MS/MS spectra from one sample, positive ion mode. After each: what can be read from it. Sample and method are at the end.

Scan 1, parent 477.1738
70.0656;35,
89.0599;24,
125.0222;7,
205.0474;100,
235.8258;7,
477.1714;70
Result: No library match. No confident formula. Low-mass fragments fit 89.0599 C4H9O2+, 70.0656 C4H8N+. Retention time: 186 s.

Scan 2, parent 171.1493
53.0722;2,
55.0547;3,
72.0447;59 = C3H6NO+ loss of C6H13N,
72.9375;4,
83.0859;18 = C6H11+ loss of C3H8N2O,
89.0711;100 = C3H9N2O+ loss of C6H10,
89.9399;7,
97.0081;4,
107.9503;3,
115.8538;4,
125.9617;5,
130.9665;21,
148.0183;7,
148.9771;37,
171.1493;96 = C9H19N2O+ (precursor)
Result: [M+H]+ of C9H18N2O; best candidate, uncertain: 3-Cyclohexyl-1,1-dimethylurea, CN(C)C(=O)NC1CCCCC1. Retention time: 177 s.
Structure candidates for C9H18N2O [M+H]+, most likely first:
- 3-Cyclohexyl-1,1-dimethylurea, CN(C)C(=O)NC1CCCCC1: 59%
- not listed: 41%

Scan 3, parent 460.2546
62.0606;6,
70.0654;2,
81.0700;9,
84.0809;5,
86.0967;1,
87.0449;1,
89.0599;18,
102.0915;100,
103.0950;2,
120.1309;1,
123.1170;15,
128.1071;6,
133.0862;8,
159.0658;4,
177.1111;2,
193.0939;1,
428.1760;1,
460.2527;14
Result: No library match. Formula candidates: C22H38NO9+, score 0.84. Under C22H38NO9+: fragment formulas: 159.0658 C7H11O4+, 133.0862 C6H13O3+, 123.1170 C9H15+, 89.0599 C4H9O2+, 81.0700 C6H9+. Retention time: 183 s.

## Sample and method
Species: Homo sapiens
MS platform: Q Exactive
Preparation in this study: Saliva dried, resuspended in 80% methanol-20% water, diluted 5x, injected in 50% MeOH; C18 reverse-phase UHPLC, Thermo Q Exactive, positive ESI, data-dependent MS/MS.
Sample metadata: extract: 80% methanol; material: saliva; time: 12:00 h
Title: SEED - Saliva Dataset
